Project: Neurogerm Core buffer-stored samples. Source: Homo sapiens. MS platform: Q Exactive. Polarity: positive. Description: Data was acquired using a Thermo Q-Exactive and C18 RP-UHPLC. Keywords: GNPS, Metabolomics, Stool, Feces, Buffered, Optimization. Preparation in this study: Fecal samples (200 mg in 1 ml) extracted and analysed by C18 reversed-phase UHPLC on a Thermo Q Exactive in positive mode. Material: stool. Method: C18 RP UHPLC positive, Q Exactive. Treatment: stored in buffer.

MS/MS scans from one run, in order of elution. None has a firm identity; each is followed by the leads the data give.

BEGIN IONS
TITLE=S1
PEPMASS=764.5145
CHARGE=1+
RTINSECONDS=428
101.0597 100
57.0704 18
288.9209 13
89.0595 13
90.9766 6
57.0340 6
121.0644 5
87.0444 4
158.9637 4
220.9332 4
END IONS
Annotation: Fragments with one fitting formula: 101.0597 C5H9O2+, 89.0595 C4H9O2+, 57.0704 C4H9+, 57.0340 C3H5O+. Formula: undetermined. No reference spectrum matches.

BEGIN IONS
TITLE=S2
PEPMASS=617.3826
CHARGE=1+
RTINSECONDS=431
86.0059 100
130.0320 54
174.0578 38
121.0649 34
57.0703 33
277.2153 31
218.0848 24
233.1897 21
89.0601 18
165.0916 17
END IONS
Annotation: Fragments with one fitting formula: 165.0916 C10H13O2+, 121.0649 C8H9O+, 89.0601 C4H9O2+, 57.0703 C4H9+. Often a marker: 89.0601 (polyethylene glycol unit); isomers are possible. Formula: undetermined. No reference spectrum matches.

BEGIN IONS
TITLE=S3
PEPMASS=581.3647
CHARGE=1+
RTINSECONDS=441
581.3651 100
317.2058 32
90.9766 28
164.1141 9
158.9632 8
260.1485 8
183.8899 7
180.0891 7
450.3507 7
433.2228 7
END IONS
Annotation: Ion formula probably C30H54NaO9+. This ion alone may not settle the call.

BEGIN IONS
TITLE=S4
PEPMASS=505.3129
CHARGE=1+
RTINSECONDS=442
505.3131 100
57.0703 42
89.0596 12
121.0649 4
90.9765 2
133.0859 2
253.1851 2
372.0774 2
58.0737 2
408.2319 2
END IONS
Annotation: Fragments with one fitting formula: 121.0649 C8H9O+, 89.0596 C4H9O2+, 57.0703 C4H9+. Often a marker: 89.0596 (polyethylene glycol unit); isomers are possible. Formula candidates: C27H46NaO7+ 0.17. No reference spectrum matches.

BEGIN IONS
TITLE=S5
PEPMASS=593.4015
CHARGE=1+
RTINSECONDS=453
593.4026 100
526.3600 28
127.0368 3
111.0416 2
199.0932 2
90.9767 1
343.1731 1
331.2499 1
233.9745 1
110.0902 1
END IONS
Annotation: Ion formula C32H58NaO8+; adduct and structure open. This ion alone may not settle the call.

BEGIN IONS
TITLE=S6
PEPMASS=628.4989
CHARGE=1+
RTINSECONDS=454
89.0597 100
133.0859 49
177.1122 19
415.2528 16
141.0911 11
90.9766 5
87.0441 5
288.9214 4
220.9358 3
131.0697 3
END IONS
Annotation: Tentatively CCCCCCCCCCCCCCOCCOCCOCCOCCOCCOCCOCCOCCOCCO or a related isomer (C32H66O10, [M+NH4]+). Class: Organooxygen compounds. Confidence 0.65.
Candidates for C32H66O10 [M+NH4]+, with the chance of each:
- CCCCCCCCCCCCCCOCCOCCOCCOCCOCCOCCOCCOCCOCCO, p=0.65
- not listed, p=0.35
Peak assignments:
- 415.2528 = C18H39O10+
- 177.1122 = C8H17O4+
- 141.0911 = C8H13O2+
- 133.0859 = C6H13O3+
- 89.0597 = C4H9O2+
- 87.0441 = C4H7O2+

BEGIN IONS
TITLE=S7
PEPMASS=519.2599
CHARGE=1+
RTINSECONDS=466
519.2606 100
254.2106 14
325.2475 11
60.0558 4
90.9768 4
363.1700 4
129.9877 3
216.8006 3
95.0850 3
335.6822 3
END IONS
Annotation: Fragments with one fitting formula: 95.0850 C7H11+. Formula: undetermined. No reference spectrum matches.

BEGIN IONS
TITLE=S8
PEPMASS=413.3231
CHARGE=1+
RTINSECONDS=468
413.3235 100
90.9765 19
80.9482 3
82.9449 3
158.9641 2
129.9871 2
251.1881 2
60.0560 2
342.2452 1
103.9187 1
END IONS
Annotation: Ion formula C22H46NaO5+; adduct and structure open. This ion alone may not settle the call.

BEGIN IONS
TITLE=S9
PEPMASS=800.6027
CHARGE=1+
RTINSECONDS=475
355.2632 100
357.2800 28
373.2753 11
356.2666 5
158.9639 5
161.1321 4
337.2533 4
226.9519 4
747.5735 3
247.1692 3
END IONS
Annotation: Ion formula probably C48H82NO8+. Confidence 0.61.
Candidates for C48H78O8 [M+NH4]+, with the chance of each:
- CC(CCC(=O)O)C1CCC2C3C(O)CC4CC(OC(=O)CCC(C)C5CCC6C7C(O)CC8CC(O)CCC8(C)C7CC(O)C56C)CCC4(C)C3CCC12C, p=0.24
- CC(CCC(=O)OC1CCC2(C)C(C1)CC(O)C1C2CC(O)C2(C)C(C(C)CCC(=O)O)CCC12)C1CCC2C3CCC4CC(O)CCC4(C)C3CC(O)C12C, p=0.16
- CC(CCC(=O)OC1CCC2(C)C(C1)CC(O)C1C2CC(O)C2(C)C(C(C)CCC(=O)O)CCC12)C1CCC2C3C(O)CC4CC(O)CCC4(C)C3CCC12C, p=0.15
- not listed, p=0.45
Peak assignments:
- 373.2753 = C27H35N+•
- 357.2800 = C24H37O2+
- 355.2632 = C24H35O2+
- 161.1321 = C12H17+

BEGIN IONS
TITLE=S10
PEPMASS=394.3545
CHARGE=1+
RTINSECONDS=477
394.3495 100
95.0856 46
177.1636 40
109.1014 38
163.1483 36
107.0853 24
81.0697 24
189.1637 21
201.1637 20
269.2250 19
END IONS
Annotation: Fragments with one fitting formula: 163.1483 C12H19+, 109.1014 C8H13+, 107.0853 C8H11+, 95.0856 C7H11+, 81.0697 C6H9+. Formula: undetermined. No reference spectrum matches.

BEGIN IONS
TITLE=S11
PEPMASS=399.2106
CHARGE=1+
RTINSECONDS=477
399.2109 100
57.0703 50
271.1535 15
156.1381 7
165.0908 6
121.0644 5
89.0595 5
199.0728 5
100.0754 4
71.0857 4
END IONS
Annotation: Fragments with one fitting formula: 156.1381 C9H18NO+, 100.0754 C5H10NO+, 89.0595 C4H9O2+, 71.0857 C5H11+, 57.0703 C4H9+. Formula: undetermined. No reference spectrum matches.

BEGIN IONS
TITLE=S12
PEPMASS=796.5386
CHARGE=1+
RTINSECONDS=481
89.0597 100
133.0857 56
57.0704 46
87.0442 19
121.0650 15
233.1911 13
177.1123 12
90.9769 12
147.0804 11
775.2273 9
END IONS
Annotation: C40H78NO14+; most likely C40H74O14 as [M+NH4]+. No structure assigned. A better scan would help confirm this. Confidence 0.83.
Candidates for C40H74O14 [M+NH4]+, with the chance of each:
- Triton X-100.13, CC(C)(C)CC(C)(C)c1ccc(OCCOCCOCCOCCOCCOCCOCCOCCOCCOCCOCCOCCOCCO)cc1, p=0.43
- CCCCCCCCc1ccc(OCCOCCOCCOCCOCCOCCOCCOCCOCCOCCOCCOCCOCCO)cc1, p=0.13
- not listed, p=0.44
Peak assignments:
- 177.1123 = C8H17O4+
- 147.0804 = C10H11O+
- 133.0857 = C6H13O3+
- 121.0650 = C8H9O+
- 89.0597 = C4H9O2+
- 87.0442 = C4H7O2+
- 57.0704 = C4H9+

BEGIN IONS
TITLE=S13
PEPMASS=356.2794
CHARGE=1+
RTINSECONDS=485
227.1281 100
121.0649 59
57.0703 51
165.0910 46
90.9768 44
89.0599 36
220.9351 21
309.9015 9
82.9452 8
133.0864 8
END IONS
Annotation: Tentatively CC(C)(C)CC(C)(C)c1ccc(OCCOCCOCCO)cc1 or a related isomer (C20H34O4, [M+NH4]+). Class: Benzene and substituted derivatives. Confidence 0.52.
Candidates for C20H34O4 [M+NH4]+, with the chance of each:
- CC(C)(C)CC(C)(C)c1ccc(OCCOCCOCCO)cc1, p=0.41
- not listed, p=0.59
Peak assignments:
- 227.1281 = C12H19O4+
- 165.0910 = C10H13O2+
- 121.0649 = C8H9O+
- 57.0703 = C4H9+

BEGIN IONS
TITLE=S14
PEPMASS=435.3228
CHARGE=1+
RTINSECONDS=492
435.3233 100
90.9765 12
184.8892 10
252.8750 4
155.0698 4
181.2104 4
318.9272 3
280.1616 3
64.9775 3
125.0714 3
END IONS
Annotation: Ion formula C28H44NaO2+; adduct and structure open. This ion alone may not settle the call.

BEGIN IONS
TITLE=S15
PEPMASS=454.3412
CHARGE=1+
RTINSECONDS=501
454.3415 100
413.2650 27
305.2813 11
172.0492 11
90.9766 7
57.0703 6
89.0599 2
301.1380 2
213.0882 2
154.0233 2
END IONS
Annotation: Fragments with one fitting formula: 89.0599 C4H9O2+, 57.0703 C4H9+. Formula: undetermined. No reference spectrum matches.

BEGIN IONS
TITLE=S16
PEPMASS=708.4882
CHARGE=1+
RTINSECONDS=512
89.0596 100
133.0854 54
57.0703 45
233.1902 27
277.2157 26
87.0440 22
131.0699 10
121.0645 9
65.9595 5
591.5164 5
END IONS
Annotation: [M+NH4]+ of C36H66O12, probably Octoxynol-11, CC(C)(C)CC(C)(C)c1ccc(OCCOCCOCCOCCOCCOCCOCCOCCOCCOCCOCCO)cc1. Class: Benzene and substituted derivatives. Confidence 0.75.
Candidates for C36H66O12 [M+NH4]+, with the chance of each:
- Octoxynol-11, CC(C)(C)CC(C)(C)c1ccc(OCCOCCOCCOCCOCCOCCOCCOCCOCCOCCOCCO)cc1, p=0.75
- CCCCCCCCc1ccc(OCCOCCOCCOCCOCCOCCOCCOCCOCCOCCOCCO)cc1, p=0.03
- not listed, p=0.22
Peak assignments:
- 277.2157 = C18H29O2+ (piece *CCOCCOc1ccc(C(C)(C)CC(C)(C)C)cc1)
- 233.1902 = C16H25O+ (piece *CCOc1ccc(C(C)(C)CC(C)(C)C)cc1)
- 133.0854 = C6H13O3+ (piece *CCOCCOCCO)
- 131.0699 = C6H11O3+
- 121.0645 = C8H9O+
- 89.0596 = C4H9O2+ (piece *CCOCCO)
- 87.0440 = C4H7O2+
- 57.0703 = C4H9+ (piece *C(C)(C)C)

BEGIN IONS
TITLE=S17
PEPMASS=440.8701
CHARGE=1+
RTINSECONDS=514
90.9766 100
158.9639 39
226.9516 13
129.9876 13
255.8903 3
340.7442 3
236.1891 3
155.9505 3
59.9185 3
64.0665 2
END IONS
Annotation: Reads as inorganic or metal-containing ion. Confidence 0.80.

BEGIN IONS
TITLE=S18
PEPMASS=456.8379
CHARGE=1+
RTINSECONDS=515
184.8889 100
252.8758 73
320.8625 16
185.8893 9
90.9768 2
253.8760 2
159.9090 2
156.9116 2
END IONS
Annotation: Reads as inorganic or metal-containing ion. Confidence 0.80.

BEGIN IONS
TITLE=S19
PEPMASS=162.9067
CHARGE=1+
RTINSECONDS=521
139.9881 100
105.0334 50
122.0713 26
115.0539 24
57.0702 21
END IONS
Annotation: Formula: undetermined. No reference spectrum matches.

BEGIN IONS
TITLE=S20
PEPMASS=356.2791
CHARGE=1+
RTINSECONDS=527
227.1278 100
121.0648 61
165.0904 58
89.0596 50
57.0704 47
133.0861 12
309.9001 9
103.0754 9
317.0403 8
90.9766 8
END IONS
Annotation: Tentatively CC(C)(C)CC(C)(C)c1ccc(OCCOCCOCCO)cc1 or a related isomer (C20H34O4, [M+NH4]+). Class: Benzene and substituted derivatives. Confidence 0.52.
Candidates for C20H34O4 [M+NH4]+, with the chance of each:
- CC(C)(C)CC(C)(C)c1ccc(OCCOCCOCCO)cc1, p=0.41
- not listed, p=0.59
Peak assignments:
- 227.1278 = C12H19O4+
- 165.0904 = C10H13O2+
- 121.0648 = C8H9O+
- 103.0754 = C5H11O2+
- 57.0704 = C4H9+

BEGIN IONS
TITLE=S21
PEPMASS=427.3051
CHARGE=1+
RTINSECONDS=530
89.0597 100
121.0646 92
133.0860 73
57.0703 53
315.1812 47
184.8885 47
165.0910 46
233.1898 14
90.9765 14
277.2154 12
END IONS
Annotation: [M+H]+ of C24H42O6, probably CC(C)(C)CC(C)(C)c1ccc(OCCOCCOCCOCCOCCO)cc1. Confidence 0.71.
Candidates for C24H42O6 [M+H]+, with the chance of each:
- CC(C)(C)CC(C)(C)c1ccc(OCCOCCOCCOCCOCCO)cc1, p=0.71
- not listed, p=0.29
Peak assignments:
- 315.1812 = C16H27O6+ (piece *c1ccc(OCCOCCOCCOCCOCCO)cc1)
- 277.2154 = C18H29O2+ (piece *CCOCCOc1ccc(C(C)(C)CC(C)(C)C)cc1)
- 233.1898 = C16H25O+ (piece *CCOc1ccc(C(C)(C)CC(C)(C)C)cc1)
- 165.0910 = C10H13O2+
- 121.0646 = C8H9O+
- 57.0703 = C4H9+ (piece *C(C)(C)C)

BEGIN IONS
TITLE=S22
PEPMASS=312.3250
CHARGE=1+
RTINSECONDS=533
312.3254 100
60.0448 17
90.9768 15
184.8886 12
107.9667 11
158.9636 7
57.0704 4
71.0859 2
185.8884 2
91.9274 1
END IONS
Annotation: Tentatively N-octadecylacetamide, CCCCCCCCCCCCCCCCCCNC(C)=O or a related isomer (C20H41NO, [M+H]+).

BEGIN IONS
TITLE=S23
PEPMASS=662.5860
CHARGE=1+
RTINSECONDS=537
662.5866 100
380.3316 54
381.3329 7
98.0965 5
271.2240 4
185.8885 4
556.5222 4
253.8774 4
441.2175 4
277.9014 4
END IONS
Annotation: Ion formula probably C45H76NO2+. Confidence 0.70.
Peak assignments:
- 662.5866 = precursor
- 380.3316 = C27H42N+
- 98.0965 = C6H12N+

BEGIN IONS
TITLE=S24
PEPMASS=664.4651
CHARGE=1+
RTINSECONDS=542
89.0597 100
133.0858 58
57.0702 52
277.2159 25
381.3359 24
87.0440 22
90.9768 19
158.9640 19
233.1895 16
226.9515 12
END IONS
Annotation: [M+NH4]+ of C34H62O11; best candidate, uncertain: Oxtoxynol-10, CC(C)(C)CC(C)(C)c1ccc(OCCOCCOCCOCCOCCOCCOCCOCCOCCOCCO)cc1. Confidence 0.51.
Candidates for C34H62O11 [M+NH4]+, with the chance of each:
- Oxtoxynol-10, CC(C)(C)CC(C)(C)c1ccc(OCCOCCOCCOCCOCCOCCOCCOCCOCCOCCO)cc1, p=0.51
- CCCCCCCCc1ccc(OCCOCCOCCOCCOCCOCCOCCOCCOCCOCCO)cc1, p=0.07
- not listed, p=0.42
Peak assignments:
- 381.3359 = C24H45O3+
- 277.2159 = C18H29O2+
- 233.1895 = C16H25O+
- 133.0858 = C6H13O3+
- 89.0597 = C4H9O2+
- 87.0440 = C4H7O2+
- 57.0702 = C4H9+

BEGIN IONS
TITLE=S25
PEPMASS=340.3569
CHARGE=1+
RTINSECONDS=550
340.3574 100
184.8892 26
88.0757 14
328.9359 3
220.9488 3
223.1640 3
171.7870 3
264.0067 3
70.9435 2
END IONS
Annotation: Ion formula C22H46NO+; adduct and structure open. A better scan would help confirm this.

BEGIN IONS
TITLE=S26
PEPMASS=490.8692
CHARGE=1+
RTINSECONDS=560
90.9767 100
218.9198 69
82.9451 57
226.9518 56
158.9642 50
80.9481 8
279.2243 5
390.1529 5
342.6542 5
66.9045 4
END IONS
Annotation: Reads as inorganic or metal-containing ion. Confidence 0.80.

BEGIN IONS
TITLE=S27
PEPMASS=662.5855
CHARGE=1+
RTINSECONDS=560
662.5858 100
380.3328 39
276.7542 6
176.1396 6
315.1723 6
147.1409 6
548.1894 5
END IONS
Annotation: Ion formula probably C45H76NO2+.

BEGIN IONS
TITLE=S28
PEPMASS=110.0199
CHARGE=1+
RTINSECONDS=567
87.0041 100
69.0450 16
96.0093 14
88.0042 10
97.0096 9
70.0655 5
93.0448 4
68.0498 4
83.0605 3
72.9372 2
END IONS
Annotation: Formula: undetermined. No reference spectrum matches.
